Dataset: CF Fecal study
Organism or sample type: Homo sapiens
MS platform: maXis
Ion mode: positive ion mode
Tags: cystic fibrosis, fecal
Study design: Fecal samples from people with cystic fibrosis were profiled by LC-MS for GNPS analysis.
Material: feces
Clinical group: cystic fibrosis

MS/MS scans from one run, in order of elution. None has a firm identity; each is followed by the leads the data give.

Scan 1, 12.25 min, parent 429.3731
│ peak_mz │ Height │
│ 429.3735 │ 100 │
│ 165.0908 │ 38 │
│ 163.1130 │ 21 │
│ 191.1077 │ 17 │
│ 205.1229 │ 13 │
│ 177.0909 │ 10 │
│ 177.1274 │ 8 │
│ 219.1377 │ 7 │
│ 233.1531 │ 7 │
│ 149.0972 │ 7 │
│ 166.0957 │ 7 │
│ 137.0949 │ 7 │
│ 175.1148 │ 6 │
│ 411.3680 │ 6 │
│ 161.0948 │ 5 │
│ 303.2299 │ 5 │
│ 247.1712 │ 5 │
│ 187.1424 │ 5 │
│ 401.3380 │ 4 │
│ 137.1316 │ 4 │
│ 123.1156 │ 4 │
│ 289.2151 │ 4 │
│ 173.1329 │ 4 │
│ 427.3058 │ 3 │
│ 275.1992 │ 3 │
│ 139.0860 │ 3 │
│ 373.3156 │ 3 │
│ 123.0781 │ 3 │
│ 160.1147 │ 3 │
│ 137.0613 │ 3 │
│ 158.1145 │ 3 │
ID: The ion is C29H49O2+. This scan alone may not settle the call.
Annotated peaks: 137.1316 C10H17+; 149.0972 C10H13O+; 163.1130 C11H15O+; 165.0908 C10H13O2+; 173.1329 C13H17+; 177.0909 C11H13O2+; 177.1274 C12H17O+; 191.1077 C12H15O2+; 205.1229 C13H17O2+; 219.1377 C14H19O2+; 233.1531 C15H21O2+ loss of C14H28; 247.1712 C16H23O2+ loss of C13H26; 275.1992 C18H27O2+ loss of C11H22; 289.2151 C19H29O2+ loss of C10H20; 429.3735 C29H49O2+ precursor

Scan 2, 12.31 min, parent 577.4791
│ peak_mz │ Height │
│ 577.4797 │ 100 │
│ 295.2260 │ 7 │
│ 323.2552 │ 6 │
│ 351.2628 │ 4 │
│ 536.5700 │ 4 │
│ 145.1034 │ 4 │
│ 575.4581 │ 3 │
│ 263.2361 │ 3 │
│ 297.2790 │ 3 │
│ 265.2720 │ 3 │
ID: Tentative composition C34H66NaO5+. This scan alone may not settle the call.
Annotated peaks: 297.2790 C19H37O2+; 323.2552 C18H36NaO3+; 577.4797 C34H66NaO5+ precursor

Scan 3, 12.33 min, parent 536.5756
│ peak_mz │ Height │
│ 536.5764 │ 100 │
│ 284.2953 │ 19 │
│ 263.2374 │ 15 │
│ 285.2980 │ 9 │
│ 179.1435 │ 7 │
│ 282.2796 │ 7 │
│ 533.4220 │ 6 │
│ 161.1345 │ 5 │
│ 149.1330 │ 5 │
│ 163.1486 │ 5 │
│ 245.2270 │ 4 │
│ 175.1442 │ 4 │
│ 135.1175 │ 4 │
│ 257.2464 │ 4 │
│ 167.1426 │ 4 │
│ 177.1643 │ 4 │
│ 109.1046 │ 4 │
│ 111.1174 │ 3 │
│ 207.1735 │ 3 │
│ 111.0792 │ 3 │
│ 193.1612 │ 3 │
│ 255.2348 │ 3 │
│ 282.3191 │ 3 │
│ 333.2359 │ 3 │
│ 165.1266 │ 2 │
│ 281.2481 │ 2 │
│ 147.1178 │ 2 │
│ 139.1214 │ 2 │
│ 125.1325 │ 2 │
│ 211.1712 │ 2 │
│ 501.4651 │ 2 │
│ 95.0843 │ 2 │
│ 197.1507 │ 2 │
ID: Tentative composition C36H74NO+. This scan alone may not settle the call.

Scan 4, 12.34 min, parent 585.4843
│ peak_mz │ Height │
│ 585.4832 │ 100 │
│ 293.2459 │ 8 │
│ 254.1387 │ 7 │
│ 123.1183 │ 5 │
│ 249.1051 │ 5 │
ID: The ion is C36H66NaO4+. This ion alone may not settle the call.

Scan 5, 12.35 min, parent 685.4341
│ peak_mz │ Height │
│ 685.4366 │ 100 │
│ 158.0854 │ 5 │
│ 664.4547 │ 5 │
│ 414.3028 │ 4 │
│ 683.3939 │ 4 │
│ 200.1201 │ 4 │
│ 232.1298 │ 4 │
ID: [M+Na]+ of C42H63O4P; best candidate, uncertain: Tris(2,4-di-tert-butylphenyl)phosphate, CC(C)(C)c1ccc(OP(=O)(Oc2ccc(C(C)(C)C)cc2C(C)(C)C)Oc2ccc(C(C)(C)C)cc2C(C)(C)C)c(C(C)(C)C)c1. This ion alone may not settle the call.
Annotated peaks: 200.1201 C14H16O+•; 685.4366 C42H63NaO4P+ precursor

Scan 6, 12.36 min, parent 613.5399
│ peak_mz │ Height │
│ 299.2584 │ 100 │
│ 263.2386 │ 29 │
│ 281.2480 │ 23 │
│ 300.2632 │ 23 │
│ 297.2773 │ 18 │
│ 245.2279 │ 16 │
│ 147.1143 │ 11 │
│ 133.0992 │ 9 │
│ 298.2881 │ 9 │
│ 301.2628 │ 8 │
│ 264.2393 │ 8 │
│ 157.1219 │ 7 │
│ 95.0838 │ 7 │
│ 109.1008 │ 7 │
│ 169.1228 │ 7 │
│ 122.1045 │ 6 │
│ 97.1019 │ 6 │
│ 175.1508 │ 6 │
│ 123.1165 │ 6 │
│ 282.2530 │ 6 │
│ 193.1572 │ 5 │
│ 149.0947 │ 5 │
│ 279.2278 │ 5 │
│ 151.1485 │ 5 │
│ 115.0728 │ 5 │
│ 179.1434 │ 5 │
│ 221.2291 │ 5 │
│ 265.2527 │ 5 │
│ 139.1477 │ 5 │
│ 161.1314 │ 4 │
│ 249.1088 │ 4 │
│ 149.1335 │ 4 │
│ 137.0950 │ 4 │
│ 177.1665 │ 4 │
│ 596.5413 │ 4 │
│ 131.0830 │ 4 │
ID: By mass alone: 123.1165 C9H15+, 109.1008 C8H13+, 97.1019 C7H13+.

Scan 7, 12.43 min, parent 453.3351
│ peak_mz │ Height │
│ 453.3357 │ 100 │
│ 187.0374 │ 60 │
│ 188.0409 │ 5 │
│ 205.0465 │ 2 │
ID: Tentative composition C28H46NaO3+.
Annotated peaks: 187.0374 C9H8NaO3+; 453.3357 C28H46NaO3+ precursor
Possible structures for C28H46O3 [M+Na]+ (probability): 0.11 Cc1c(O)cc2c(c1C=O)OC(C)(CCCC(C)CCCC(C)CCCC(C)C)CC2; 0.10 Cc1cc(O)c(C=O)c2c1OC(C)(CCCC(C)CCCC(C)CCCC(C)C)CC2; 0.06 CC(=O)c1c(O)ccc2c1OC(C)(CCCC(C)CCCC(C)CCCC(C)C)CC2; 0.04 CC(=O)c1cc2c(cc1O)OC(C)(CCCC(C)CCCC(C)CCCC(C)C)CC2; 0.69 not listed

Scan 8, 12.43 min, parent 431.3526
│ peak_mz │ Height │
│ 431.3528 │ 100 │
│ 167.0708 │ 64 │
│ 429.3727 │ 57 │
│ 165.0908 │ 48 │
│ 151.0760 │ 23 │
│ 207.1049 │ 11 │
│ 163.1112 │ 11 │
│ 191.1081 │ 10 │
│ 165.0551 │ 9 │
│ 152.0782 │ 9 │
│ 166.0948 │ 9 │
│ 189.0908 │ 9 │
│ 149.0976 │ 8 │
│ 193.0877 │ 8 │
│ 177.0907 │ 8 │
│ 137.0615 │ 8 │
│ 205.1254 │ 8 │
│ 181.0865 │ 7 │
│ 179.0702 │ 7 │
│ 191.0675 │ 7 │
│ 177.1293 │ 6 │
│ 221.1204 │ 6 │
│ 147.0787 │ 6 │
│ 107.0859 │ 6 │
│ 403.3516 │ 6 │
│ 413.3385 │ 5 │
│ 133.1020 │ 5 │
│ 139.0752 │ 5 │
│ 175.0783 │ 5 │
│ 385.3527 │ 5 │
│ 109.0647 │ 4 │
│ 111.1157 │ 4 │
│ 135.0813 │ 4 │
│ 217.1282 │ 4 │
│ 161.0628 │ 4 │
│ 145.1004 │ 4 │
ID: The ion is C28H47O3+. This scan alone may not settle the call.
Annotated peaks: 107.0859 C8H11+; 109.0647 C7H9O+; 133.1020 C10H13+; 135.0813 C9H11O+; 139.0752 C8H11O2+; 145.1004 C11H13+; 151.0760 C9H11O2+; 163.1112 C11H15O+; 165.0551 C9H9O3+; 165.0908 C10H13O2+; 167.0708 C9H11O3+; 177.0907 C11H13O2+; 179.0702 C10H11O3+; 181.0865 C10H13O3+; 189.0908 C12H13O2+; 191.1081 C12H15O2+; 431.3528 C28H47O3+ precursor

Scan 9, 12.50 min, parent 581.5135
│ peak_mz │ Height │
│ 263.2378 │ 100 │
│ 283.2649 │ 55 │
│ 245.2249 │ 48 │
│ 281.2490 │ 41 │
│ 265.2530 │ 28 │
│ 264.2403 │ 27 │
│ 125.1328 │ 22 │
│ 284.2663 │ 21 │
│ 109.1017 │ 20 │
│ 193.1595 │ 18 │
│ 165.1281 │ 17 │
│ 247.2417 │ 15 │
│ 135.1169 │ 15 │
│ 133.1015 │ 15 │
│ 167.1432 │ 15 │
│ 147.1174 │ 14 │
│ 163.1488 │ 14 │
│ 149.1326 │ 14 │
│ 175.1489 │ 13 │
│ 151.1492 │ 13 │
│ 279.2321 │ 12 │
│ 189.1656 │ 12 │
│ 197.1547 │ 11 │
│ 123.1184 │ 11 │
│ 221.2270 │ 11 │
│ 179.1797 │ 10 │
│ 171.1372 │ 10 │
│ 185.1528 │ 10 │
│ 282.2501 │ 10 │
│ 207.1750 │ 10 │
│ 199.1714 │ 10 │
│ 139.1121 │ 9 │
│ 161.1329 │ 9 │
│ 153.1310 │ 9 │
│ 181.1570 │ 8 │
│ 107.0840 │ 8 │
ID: Tentatively 12-[(Z,12R)-12-hydroxyoctadec-9-enoyl]oxyoctadecanoic acid, CCCCCCC(O)CC=CCCCCCCCC(=O)OC(CCCCCC)CCCCCCCCCCC(=O)O or a related isomer (C36H68O5, [M+H]+). Class: Fatty Acyls.
Annotated peaks: 109.1017 C8H13+; 125.1328 C9H17+; 133.1015 C10H13+; 135.1169 C10H15+; 139.1121 C9H15O+; 147.1174 C11H15+; 149.1326 C11H17+; 151.1492 C11H19+; 161.1329 C12H17+; 163.1488 C12H19+; 165.1281 C11H17O+; 167.1432 C11H19O+; 171.1372 C10H19O2+; 175.1489 C13H19+; 179.1797 C13H23+; 185.1528 C11H21O2+; 193.1595 C13H21O+; 197.1547 C12H21O2+; 207.1750 C14H23O+; 221.2270 C16H29+; 245.2249 C18H29+; 247.2417 C18H31+; 263.2378 C18H31O+; 265.2530 C18H33O+; 279.2321 C18H31O2+; 281.2490 C18H33O2+; 283.2649 C18H35O2+
Possible structures for C36H68O5 [M+H]+ (probability): 0.24 12-[(Z,12R)-12-hydroxyoctadec-9-enoyl]oxyoctadecanoic acid, CCCCCCC(O)CC=CCCCCCCCC(=O)OC(CCCCCC)CCCCCCCCCCC(=O)O; 0.76 not listed

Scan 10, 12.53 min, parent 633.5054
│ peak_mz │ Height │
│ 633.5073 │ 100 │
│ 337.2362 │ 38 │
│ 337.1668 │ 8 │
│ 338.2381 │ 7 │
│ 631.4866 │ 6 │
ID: Tentative composition C37H70NaO6+. This scan alone may not settle the call.

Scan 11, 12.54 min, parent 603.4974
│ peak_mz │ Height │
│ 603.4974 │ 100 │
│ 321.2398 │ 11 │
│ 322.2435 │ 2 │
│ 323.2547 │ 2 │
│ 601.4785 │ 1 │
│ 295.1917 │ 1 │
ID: Likely formula C36H68O5 ([M+Na]+, ion C36H68NaO5+).
Annotated peaks: 295.1917 C17H27O4+; 321.2398 C18H34NaO3+; 323.2547 C18H36NaO3+; 603.4974 C36H68NaO5+ precursor
Possible structures for C36H68O5 [M+Na]+ (probability): 0.25 12-[(Z,12R)-12-hydroxyoctadec-9-enoyl]oxyoctadecanoic acid, CCCCCCC(O)CC=CCCCCCCCC(=O)OC(CCCCCC)CCCCCCCCCCC(=O)O; 0.07 [(Z,12R)-12-hydroxyoctadec-9-enoyl] 12-hydroxyoctadecanoate, CCCCCCC(O)CC=CCCCCCCCC(=O)OC(=O)CCCCCCCCCCC(O)CCCCCC; 0.68 not listed

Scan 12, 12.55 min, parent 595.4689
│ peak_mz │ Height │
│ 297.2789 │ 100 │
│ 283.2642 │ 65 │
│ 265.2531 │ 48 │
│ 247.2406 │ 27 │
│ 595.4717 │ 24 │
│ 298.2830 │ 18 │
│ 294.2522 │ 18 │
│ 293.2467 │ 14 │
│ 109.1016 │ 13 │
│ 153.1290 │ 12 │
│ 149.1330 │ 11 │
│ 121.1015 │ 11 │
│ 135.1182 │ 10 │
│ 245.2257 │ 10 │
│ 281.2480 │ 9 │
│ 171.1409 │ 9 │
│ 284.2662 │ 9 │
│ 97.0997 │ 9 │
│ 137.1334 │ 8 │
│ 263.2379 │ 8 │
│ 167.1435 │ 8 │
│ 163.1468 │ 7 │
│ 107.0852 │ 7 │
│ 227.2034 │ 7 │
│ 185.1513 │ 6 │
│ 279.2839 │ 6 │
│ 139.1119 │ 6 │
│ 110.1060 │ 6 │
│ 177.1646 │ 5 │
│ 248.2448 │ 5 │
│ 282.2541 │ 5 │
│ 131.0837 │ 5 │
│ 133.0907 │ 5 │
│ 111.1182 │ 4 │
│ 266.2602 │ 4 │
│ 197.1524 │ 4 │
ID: By mass alone: 149.1330 C11H17+, 137.1334 C10H17+, 121.1015 C9H13+, 109.1016 C8H13+, 107.0852 C8H11+.

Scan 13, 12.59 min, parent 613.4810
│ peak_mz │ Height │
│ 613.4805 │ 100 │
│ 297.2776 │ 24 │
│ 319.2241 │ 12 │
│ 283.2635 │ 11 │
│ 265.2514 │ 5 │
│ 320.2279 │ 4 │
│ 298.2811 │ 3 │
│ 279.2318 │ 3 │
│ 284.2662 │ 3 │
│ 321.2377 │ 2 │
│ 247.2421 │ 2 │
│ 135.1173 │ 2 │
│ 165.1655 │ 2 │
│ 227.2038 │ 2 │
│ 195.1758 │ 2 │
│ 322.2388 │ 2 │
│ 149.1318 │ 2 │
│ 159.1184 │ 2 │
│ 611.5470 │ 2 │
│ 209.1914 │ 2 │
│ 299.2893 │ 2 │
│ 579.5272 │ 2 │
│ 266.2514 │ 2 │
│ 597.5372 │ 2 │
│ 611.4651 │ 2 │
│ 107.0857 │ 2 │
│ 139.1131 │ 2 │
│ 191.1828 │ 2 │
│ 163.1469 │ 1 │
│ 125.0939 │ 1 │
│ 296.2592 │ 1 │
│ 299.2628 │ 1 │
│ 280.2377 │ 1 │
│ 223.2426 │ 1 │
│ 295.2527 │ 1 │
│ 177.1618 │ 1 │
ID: Tentative composition C39H65O5+. This scan alone may not settle the call.
Annotated peaks: 107.0857 C8H11+; 135.1173 C10H15+; 149.1318 C11H17+; 195.1758 C13H23O+; 209.1914 C14H25O+; 223.2426 C16H31+; 247.2421 C18H31+; 265.2514 C18H33O+; 279.2318 C18H31O2+; 283.2635 C18H35O2+; 297.2776 C19H37O2+; 613.4805 C39H65O5+ precursor

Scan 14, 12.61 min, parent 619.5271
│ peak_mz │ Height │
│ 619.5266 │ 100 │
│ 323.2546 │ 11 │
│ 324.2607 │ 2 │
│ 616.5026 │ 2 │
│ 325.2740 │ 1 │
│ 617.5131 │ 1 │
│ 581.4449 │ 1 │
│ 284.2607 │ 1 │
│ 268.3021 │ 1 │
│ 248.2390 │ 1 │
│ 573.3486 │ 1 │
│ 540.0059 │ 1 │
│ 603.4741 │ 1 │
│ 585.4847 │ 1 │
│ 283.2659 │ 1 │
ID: Tentatively (18-methoxy-18-oxooctadecan-7-yl) 12-hydroxyoctadecanoate, CCCCCCC(O)CCCCCCCCCCC(=O)OC(CCCCCC)CCCCCCCCCCC(=O)OC or a related isomer (C37H72O5, [M+Na]+). Class: Fatty Acyls. This ion alone may not settle the call.
Annotated peaks: 323.2546 C18H36NaO3+; 619.5266 C37H72NaO5+ precursor

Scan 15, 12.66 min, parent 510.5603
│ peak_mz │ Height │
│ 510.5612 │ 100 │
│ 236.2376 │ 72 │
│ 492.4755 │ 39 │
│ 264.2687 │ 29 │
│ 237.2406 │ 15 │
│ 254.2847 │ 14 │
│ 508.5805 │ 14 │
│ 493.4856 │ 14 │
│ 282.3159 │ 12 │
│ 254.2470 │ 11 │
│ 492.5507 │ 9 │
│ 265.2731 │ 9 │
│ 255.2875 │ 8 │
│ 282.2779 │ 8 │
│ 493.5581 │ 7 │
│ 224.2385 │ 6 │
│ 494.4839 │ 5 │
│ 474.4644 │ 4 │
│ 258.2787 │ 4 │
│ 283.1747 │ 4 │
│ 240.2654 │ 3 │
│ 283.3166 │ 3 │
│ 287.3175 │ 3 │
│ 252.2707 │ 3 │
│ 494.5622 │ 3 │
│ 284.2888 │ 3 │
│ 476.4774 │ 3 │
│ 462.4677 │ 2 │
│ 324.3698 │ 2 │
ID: Tentative composition C34H72NO+. This scan alone may not settle the call.
